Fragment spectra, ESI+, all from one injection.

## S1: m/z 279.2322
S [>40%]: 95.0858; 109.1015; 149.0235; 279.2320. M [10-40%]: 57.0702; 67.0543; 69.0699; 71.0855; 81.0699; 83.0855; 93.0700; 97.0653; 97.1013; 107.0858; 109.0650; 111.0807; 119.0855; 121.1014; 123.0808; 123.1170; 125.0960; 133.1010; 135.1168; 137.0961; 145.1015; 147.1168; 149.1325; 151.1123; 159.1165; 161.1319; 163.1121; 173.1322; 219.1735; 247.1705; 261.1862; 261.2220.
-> Composition C18H31O2+; not identified further. (p = 1.00). It comes off at 9.5 min.
Peak assignments: 57.0702: C4H9+ | 67.0543: C5H7+ | 69.0699: C5H9+ | 71.0855: C5H11+ | 81.0699: C6H9+ | 83.0855: C6H11+ | 93.0700: C7H9+ | 95.0858: C7H11+ | 97.0653: C6H9O+ | 97.1013: C7H13+ | 107.0858: C8H11+ | 109.0650: C7H9O+ | 109.1015: C8H13+ | 111.0807: C7H11O+ | 119.0855: C9H11+ | 123.1170: C9H15+ | 125.0960: C8H13O+ | 133.1010: C10H13+ | 135.1168: C10H15+ | 137.0961: C9H13O+ | 145.1015: C11H13+ | 147.1168: C11H15+ | 149.1325: C11H17+ | 151.1123: C10H15O+ | 161.1319: C12H17+ | 163.1121: C11H15O+ | 219.1735: C15H23O+ | 261.2220: C18H29O+ | 279.2320: precursor

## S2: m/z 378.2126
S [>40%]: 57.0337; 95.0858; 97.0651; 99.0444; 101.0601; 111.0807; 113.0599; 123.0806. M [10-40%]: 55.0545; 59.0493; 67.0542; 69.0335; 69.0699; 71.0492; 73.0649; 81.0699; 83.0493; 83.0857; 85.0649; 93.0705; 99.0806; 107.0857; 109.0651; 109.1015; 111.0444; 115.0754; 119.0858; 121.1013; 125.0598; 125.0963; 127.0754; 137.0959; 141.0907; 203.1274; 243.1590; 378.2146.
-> Ion formula probably C17H32NO8+. (p = 0.72). It comes off at 9.6 min.
Peak assignments: 55.0545: C4H7+ | 57.0337: C3H5O+ | 59.0493: C3H7O+ | 67.0542: C5H7+ | 69.0335: C4H5O+ | 69.0699: C5H9+ | 71.0492: C4H7O+ | 73.0649: C4H9O+ | 81.0699: C6H9+ | 83.0493: C5H7O+ | 83.0857: C6H11+ | 85.0649: C5H9O+ | 93.0705: C7H9+ | 95.0858: C7H11+ | 97.0651: C6H9O+ | 99.0444: C5H7O2+ | 99.0806: C6H11O+ | 101.0601: C5H9O2+ | 107.0857: C8H11+ | 109.0651: C7H9O+ | 109.1015: C8H13+ | 111.0444: C6H7O2+ | 111.0807: C7H11O+ | 113.0599: C6H9O2+ | 115.0754: C6H11O2+ | 119.0858: C9H11+ | 125.0598: C7H9O2+ | 125.0963: C8H13O+ | 127.0754: C7H11O2+ | 137.0959: C9H13O+ | 141.0907: C8H13O2+ | 203.1274: C10H19O4+ | 243.1590: C13H23O4+ | 378.2146: precursor

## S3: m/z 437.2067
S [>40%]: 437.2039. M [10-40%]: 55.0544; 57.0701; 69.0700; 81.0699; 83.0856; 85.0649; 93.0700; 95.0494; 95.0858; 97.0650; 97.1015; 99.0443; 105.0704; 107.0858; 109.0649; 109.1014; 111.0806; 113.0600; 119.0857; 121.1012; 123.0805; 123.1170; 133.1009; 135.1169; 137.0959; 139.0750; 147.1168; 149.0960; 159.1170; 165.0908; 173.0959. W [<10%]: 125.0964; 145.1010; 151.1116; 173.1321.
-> By mass alone: 173.1321 C13H17+, 159.1170 C12H15+, 151.1116 C10H15O+, 149.0960 C10H13O+, 147.1168 C11H15+, 145.1010 C11H13+, 137.0959 C9H13O+, 135.1169 C10H15+, 133.1009 C10H13+, 125.0964 C8H13O+, 123.1170 C9H15+, 119.0857 C9H11+, 113.0600 C6H9O2+, 111.0806 C7H11O+, 109.1014 C8H13+, 109.0649 C7H9O+, 107.0858 C8H11+, 105.0704 C8H9+, 99.0443 C5H7O2+, 97.1015 C7H13+, 97.0650 C6H9O+, 95.0858 C7H11+, 95.0494 C6H7O+, 93.0700 C7H9+, 85.0649 C5H9O+, 83.0856 C6H11+, 81.0699 C6H9+, 69.0700 C5H9+, 57.0701 C4H9+, 55.0544 C4H7+. It comes off at 9.5 min.

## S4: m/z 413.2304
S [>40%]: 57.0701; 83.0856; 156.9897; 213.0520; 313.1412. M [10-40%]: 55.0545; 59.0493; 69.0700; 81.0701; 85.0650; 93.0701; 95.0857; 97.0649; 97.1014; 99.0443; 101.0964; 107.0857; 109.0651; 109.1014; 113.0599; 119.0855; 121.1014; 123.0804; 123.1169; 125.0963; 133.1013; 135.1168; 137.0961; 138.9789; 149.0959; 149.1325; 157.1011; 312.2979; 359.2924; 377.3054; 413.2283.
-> Candidate ion formulas, none certain: C18H38O8P+ (96% of fragment height); C23H34NaO5+ (92% of fragment height). If right, neutral C18H37O8P, [M+H]+. Assuming C18H38O8P+: peaks explained: 313.1412 C12H26O7P+, 213.0520 C6H14O6P+, 157.1011 C12H13+, 156.9897 C2H6O6P+, 149.1325 C11H17+, 149.0959 C10H13O+, 138.9789 C2H4O5P+, 137.0961 C9H13O+, 135.1168 C10H15+, 133.1013 C10H13+, 125.0963 C8H13O+, 123.1169 C9H15+, 119.0855 C9H11+, 113.0599 C6H9O2+, 109.1014 C8H13+, 109.0651 C7H9O+, 107.0857 C8H11+, 101.0964 C6H13O+, 99.0443 C5H7O2+, 97.1014 C7H13+, 97.0649 C6H9O+, 95.0857 C7H11+, 93.0701 C7H9+, 85.0650 C5H9O+, 83.0856 C6H11+, 81.0701 C6H9+, 69.0700 C5H9+, 59.0493 C3H7O+, 57.0701 C4H9+, 55.0545 C4H7+. It comes off at 9.4 min.

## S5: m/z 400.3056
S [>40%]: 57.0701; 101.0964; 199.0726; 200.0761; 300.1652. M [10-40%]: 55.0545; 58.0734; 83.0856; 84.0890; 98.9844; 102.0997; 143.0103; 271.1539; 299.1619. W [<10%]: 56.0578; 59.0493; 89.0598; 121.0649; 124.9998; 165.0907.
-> C22H42NO5+; most likely C22H38O5 as [M+NH4]+. No structure assigned. Some main peaks are unassigned, so the spectrum may be mixed. It comes off at 9.5 min.

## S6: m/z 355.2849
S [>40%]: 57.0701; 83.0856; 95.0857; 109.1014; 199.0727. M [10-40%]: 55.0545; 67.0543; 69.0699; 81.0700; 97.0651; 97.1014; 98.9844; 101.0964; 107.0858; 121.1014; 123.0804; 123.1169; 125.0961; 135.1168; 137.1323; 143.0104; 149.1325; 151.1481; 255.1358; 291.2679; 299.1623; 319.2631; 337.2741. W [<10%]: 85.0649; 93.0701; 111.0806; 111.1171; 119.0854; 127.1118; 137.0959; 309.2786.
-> C21H39O4+; most likely C21H38O4 as [M+H]+. No structure assigned. (p = 0.79). It comes off at 9.4 min.
Peak assignments: 55.0545: C4H7+ | 57.0701: C4H9+ | 67.0543: C5H7+ | 69.0699: C5H9+ | 81.0700: C6H9+ | 83.0856: C6H11+ | 85.0649: C5H9O+ | 93.0701: C7H9+ | 95.0857: C7H11+ | 97.0651: C6H9O+ | 97.1014: C7H13+ | 101.0964: C6H13O+ | 107.0858: C8H11+ | 109.1014: C8H13+ | 111.0806: C7H11O+ | 111.1171: C8H15+ | 119.0854: C9H11+ | 123.1169: C9H15+ | 125.0961: C8H13O+ | 127.1118: C8H15O+ | 135.1168: C10H15+ | 137.0959: C9H13O+ | 137.1323: C10H17+ | 149.1325: C11H17+ | 151.1481: C11H19+ | 291.2679: C20H35O+ | 309.2786: C20H37O2+ | 319.2631: C21H35O2+ | 337.2741: C21H37O3+
Possible structures for C21H38O4 [M+H]+ (probability): CCC=CC(CC)CC(C)CC1(CC)CC(CC)C(CC(=O)O)OO1 (0.10) | none of these (0.90)

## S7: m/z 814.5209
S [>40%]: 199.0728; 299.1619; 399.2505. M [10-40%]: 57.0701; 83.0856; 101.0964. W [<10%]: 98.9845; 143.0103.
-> Tentatively Tri(butoxyethyl)phosphate, CCCCOCCOP(=O)(OCCOCCCC)OCCOCCCC or a related isomer (C18H39O7P, [2M+NH4]+). Another ion of the same compound would help confirm this. (p = 0.57). It comes off at 9.5 min.
Peak assignments: 57.0701: C4H9+ | 83.0856: C6H11+ | 98.9845: H4O4P+ | 101.0964: C6H13O+ | 143.0103: C2H8O5P+ | 199.0728: C6H16O5P+ | 299.1619: C12H28O6P+ | 399.2505: C18H40O7P+

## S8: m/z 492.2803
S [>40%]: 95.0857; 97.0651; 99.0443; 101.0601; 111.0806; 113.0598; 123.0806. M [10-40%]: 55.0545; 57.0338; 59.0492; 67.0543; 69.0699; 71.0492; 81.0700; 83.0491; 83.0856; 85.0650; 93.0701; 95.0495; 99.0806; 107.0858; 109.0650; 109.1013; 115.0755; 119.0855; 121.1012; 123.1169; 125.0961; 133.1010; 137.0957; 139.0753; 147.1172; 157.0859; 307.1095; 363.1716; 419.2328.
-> Candidate ion formulas, none certain: C23H42NO10+ (92% of fragment height). If right, neutral C23H38O10, [M+NH4]+. Assuming C23H42NO10+: peaks explained: 157.0859 C8H13O3+, 147.1172 C11H15+, 139.0753 C8H11O2+, 137.0957 C9H13O+, 133.1010 C10H13+, 125.0961 C8H13O+, 123.1169 C9H15+, 119.0855 C9H11+, 115.0755 C6H11O2+, 113.0598 C6H9O2+, 111.0806 C7H11O+, 109.1013 C8H13+, 109.0650 C7H9O+, 107.0858 C8H11+, 101.0601 C5H9O2+, 99.0806 C6H11O+, 99.0443 C5H7O2+, 97.0651 C6H9O+, 95.0857 C7H11+, 95.0495 C6H7O+, 93.0701 C7H9+, 85.0650 C5H9O+, 83.0856 C6H11+, 83.0491 C5H7O+, 81.0700 C6H9+, 71.0492 C4H7O+, 69.0699 C5H9+, 67.0543 C5H7+, 59.0492 C3H7O+, 57.0338 C3H5O+, 55.0545 C4H7+. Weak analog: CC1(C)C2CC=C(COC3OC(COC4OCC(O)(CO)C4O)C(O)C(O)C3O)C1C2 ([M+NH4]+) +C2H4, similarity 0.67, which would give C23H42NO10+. It comes off at 9.5 min.

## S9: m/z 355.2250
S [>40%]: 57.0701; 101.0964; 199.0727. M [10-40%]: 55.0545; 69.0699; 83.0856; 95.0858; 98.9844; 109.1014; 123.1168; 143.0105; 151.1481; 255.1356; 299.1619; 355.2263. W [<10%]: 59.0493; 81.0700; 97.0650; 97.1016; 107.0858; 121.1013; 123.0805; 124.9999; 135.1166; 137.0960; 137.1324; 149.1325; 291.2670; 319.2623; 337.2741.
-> C16H36O6P+; most likely C16H35O6P as [M+H]+. No structure assigned. (p = 0.89). It comes off at 9.3 min.
Peak assignments: 55.0545: C4H7+ | 57.0701: C4H9+ | 59.0493: C3H7O+ | 69.0699: C5H9+ | 81.0700: C6H9+ | 83.0856: C6H11+ | 95.0858: C7H11+ | 97.0650: C6H9O+ | 97.1016: C7H13+ | 98.9844: H4O4P+ | 101.0964: C6H13O+ | 107.0858: C8H11+ | 109.1014: C8H13+ | 123.1168: C9H15+ | 124.9999: C2H6O4P+ | 135.1166: C10H15+ | 137.0960: C9H13O+ | 137.1324: C10H17+ | 143.0105: C2H8O5P+ | 149.1325: C11H17+ | 151.1481: C11H19+ | 199.0727: C6H16O5P+ | 255.1356: C10H24O5P+ | 299.1619: C12H28O6P+ | 355.2263: precursor
Possible structures for C16H35O6P [M+H]+ (probability): CCCCOCCOP(=O)(OCCCC)OCCOCCCC (in silico) (0.21) | none of these (0.79)

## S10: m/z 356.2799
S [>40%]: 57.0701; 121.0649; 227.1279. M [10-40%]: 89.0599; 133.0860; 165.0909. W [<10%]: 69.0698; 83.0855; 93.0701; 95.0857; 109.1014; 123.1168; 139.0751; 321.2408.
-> [M+NH4]+ of C20H34O4, probably CC(C)(C)CC(C)(C)c1ccc(OCCOCCOCCO)cc1. Class: Benzene and substituted derivatives. (p = 0.71). It comes off at 9.5 min.
Peak assignments: 57.0701: C4H9+ | 69.0698: C5H9+ | 83.0855: C6H11+ | 93.0701: C7H9+ | 95.0857: C7H11+ | 109.1014: C8H13+ | 121.0649: C8H9O+ | 123.1168: C9H15+ | 139.0751: C8H11O2+ | 165.0909: C10H13O2+ | 227.1279: C12H19O4+
Possible structures for C20H34O4 [M+NH4]+ (probability): CC(C)(C)CC(C)(C)c1ccc(OCCOCCOCCO)cc1 (0.71) | none of these (0.29)

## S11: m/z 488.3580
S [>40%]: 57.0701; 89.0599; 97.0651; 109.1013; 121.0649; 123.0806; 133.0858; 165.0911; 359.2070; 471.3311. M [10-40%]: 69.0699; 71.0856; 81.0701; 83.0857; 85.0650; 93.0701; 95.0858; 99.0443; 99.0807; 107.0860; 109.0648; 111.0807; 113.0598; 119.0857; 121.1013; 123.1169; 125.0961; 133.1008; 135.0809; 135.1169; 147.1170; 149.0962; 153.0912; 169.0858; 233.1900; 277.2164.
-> Ion formula probably C26H50NO7+. (p = 0.72). It comes off at 9.5 min.
Peak assignments: 57.0701: C4H9+ | 69.0699: C5H9+ | 71.0856: C5H11+ | 81.0701: C6H9+ | 83.0857: C6H11+ | 85.0650: C5H9O+ | 93.0701: C7H9+ | 95.0858: C7H11+ | 97.0651: C6H9O+ | 99.0443: C5H7O2+ | 99.0807: C6H11O+ | 107.0860: C8H11+ | 109.0648: C7H9O+ | 109.1013: C8H13+ | 111.0807: C7H11O+ | 113.0598: C6H9O2+ | 119.0857: C9H11+ | 121.0649: C8H9O+ | 123.1169: C9H15+ | 125.0961: C8H13O+ | 133.1008: C10H13+ | 135.0809: C9H11O+ | 135.1169: C10H15+ | 147.1170: C11H15+ | 149.0962: C10H13O+ | 153.0912: C9H13O2+ | 165.0911: C10H13O2+ | 169.0858: C9H13O3+ | 233.1900: C16H25O+ | 359.2070: C18H31O7+ | 471.3311: C26H47O7+
Possible structures for C26H46O7 [M+NH4]+ (probability): CC(C)(C)CC(C)(C)c1ccc(OCCOCCOCCOCCOCCOCCO)cc1 (0.36) | none of these (0.64)

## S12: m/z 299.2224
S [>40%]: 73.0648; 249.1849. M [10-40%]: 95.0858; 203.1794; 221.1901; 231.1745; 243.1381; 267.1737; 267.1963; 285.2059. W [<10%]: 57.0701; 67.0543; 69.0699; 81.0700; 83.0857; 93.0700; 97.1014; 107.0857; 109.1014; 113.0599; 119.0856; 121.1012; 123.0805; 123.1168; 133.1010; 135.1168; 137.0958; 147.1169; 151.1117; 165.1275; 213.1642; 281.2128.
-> Tentatively the lipid FA 16:2;O2 methyl ester (C17H30O4, [M+H]+). (p = 0.53). It comes off at 9.3 min.
Peak assignments: 57.0701: C4H9+ | 67.0543: C5H7+ | 69.0699: C5H9+ | 73.0648: C4H9O+ | 81.0700: C6H9+ | 83.0857: C6H11+ | 93.0700: C7H9+ | 95.0858: C7H11+ | 97.1014: C7H13+ | 107.0857: C8H11+ | 109.1014: C8H13+ | 113.0599: C6H9O2+ | 119.0856: C9H11+ | 123.1168: C9H15+ | 133.1010: C10H13+ | 135.1168: C10H15+ | 137.0958: C9H13O+ | 147.1169: C11H15+ | 151.1117: C10H15O+ | 165.1275: C11H17O+ | 203.1794: C15H23+ | 213.1642: C16H21+ | 221.1901: C15H25O+ | 231.1745: C16H23O+ | 249.1849: C16H25O2+ | 267.1963: C16H27O3+ | 285.2059: C16H29O4+

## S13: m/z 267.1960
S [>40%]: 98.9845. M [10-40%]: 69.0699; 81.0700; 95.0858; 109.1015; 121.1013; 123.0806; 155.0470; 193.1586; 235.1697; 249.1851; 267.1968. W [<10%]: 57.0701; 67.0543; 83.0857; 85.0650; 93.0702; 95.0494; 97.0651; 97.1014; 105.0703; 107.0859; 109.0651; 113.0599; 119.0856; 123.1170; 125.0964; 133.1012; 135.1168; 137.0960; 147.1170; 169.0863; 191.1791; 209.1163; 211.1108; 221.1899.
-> Composition C16H27O3+; not identified further. Possibly formed in the source. (p = 1.00). It comes off at 9.3 min.
Peak assignments: 57.0701: C4H9+ | 67.0543: C5H7+ | 69.0699: C5H9+ | 81.0700: C6H9+ | 83.0857: C6H11+ | 85.0650: C5H9O+ | 93.0702: C7H9+ | 95.0494: C6H7O+ | 95.0858: C7H11+ | 97.0651: C6H9O+ | 97.1014: C7H13+ | 105.0703: C8H9+ | 107.0859: C8H11+ | 109.0651: C7H9O+ | 109.1015: C8H13+ | 113.0599: C6H9O2+ | 119.0856: C9H11+ | 123.1170: C9H15+ | 125.0964: C8H13O+ | 133.1012: C10H13+ | 135.1168: C10H15+ | 137.0960: C9H13O+ | 147.1170: C11H15+ | 169.0863: C9H13O3+ | 191.1791: C14H23+ | 193.1586: C13H21O+ | 221.1899: C15H25O+ | 235.1697: C15H23O2+ | 249.1851: C16H25O2+ | 267.1968: precursor

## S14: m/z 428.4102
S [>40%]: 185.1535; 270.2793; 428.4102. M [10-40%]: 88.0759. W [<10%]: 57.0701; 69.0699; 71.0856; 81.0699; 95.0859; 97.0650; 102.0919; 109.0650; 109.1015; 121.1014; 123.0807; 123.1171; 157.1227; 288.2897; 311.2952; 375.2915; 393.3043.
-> Ion formula probably C26H54NO3+. (p = 0.59). It comes off at 9.3 min.
Peak assignments: 57.0701: C4H9+ | 69.0699: C5H9+ | 71.0856: C5H11+ | 81.0699: C6H9+ | 88.0759: C4H10NO+ | 95.0859: C7H11+ | 97.0650: C6H9O+ | 102.0919: C5H12NO+ | 109.0650: C7H9O+ | 109.1015: C8H13+ | 123.1171: C9H15+ | 157.1227: C9H17O2+ | 185.1535: C11H21O2+ | 270.2793: C17H36NO+ | 288.2897: C17H38NO2+ | 311.2952: C20H39O2+ | 428.4102: precursor

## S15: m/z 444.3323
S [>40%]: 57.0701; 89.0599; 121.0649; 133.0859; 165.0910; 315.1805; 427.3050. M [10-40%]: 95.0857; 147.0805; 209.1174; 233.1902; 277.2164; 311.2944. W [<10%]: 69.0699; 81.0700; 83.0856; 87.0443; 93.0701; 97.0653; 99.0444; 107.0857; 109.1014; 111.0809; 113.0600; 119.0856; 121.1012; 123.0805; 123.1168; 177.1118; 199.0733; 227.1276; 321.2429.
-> [M+NH4]+ of C24H42O6, probably CC(C)(C)CC(C)(C)c1ccc(OCCOCCOCCOCCOCCO)cc1. Class: Benzene and substituted derivatives. (p = 0.75). It comes off at 9.4 min.
Peak assignments: 57.0701: C4H9+ | 69.0699: C5H9+ | 81.0700: C6H9+ | 83.0856: C6H11+ | 87.0443: C4H7O2+ | 93.0701: C7H9+ | 95.0857: C7H11+ | 97.0653: C6H9O+ | 99.0444: C5H7O2+ | 107.0857: C8H11+ | 109.1014: C8H13+ | 111.0809: C7H11O+ | 113.0600: C6H9O2+ | 119.0856: C9H11+ | 121.0649: C8H9O+ | 123.1168: C9H15+ | 147.0805: C10H11O+ | 165.0910: C10H13O2+ | 209.1174: C12H17O3+ | 227.1276: C12H19O4+ | 233.1902: C16H25O+ | 311.2944: C20H39O2+ | 315.1805: C16H27O6+ | 427.3050: C24H43O6+
Possible structures for C24H42O6 [M+NH4]+ (probability): CC(C)(C)CC(C)(C)c1ccc(OCCOCCOCCOCCOCCO)cc1 (0.75) | none of these (0.25)

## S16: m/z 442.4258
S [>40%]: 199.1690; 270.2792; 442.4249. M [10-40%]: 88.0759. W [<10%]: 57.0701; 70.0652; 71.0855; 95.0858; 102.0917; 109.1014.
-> Ion formula probably C27H56NO3+. (p = 0.79). It comes off at 9.5 min.
Peak assignments: 57.0701: C4H9+ | 70.0652: C4H8N+ | 71.0855: C5H11+ | 88.0759: C4H10NO+ | 95.0858: C7H11+ | 102.0917: C5H12NO+ | 109.1014: C8H13+ | 199.1690: C12H23O2+ | 270.2792: C17H36NO+ | 442.4249: precursor

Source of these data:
Source given for the study: environmental samples
Instrument: Q Exactive
Preparation in this study: Seawater (200 L) filtered, acidified, solid phase extracted (PPL), eluted; analysed by LC-MS/MS in positive mode, data-dependent acquisition, Q Exactive.
Material: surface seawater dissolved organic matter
Method: positive mode, MS2 DDA, Q Exactive
Setting: pier surface seawater
Extract: solid phase extraction (PPL)
Project: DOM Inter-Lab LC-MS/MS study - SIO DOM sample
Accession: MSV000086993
